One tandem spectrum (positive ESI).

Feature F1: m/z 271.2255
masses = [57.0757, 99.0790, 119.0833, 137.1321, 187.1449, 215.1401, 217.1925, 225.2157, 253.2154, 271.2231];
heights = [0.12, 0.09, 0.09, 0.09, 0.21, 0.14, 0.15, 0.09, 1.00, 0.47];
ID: Best ion formula, uncertain: C16H31O3+. Retention 0.7 min.
Structure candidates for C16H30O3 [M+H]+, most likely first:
  10% 7-Keto palmitic acid, CCCCCCCCCC(=O)CCCCCC(=O)O
  6% 4-(hydroxymethyl)-2-methyltetradec-2-enoic acid, CCCCCCCCCCC(C=C(C)C(=O)O)CO
  5% 8-Oxohexadecanoic acid, CCCCCCCCC(=O)CCCCCCC(=O)O
  5% 11-Oxohexadecanoic acid, CCCCCC(=O)CCCCCCCCCC(=O)O
  74% other
Fragment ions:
  m/z 253.2154 C16H29O2+ (H2O lost)
  m/z 137.1321 C10H17+

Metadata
Source: Mus musculus
Material: dorsal root ganglia
Treatment: control diet
Strain: C57BL/6
Time: 24 weeks of age
Data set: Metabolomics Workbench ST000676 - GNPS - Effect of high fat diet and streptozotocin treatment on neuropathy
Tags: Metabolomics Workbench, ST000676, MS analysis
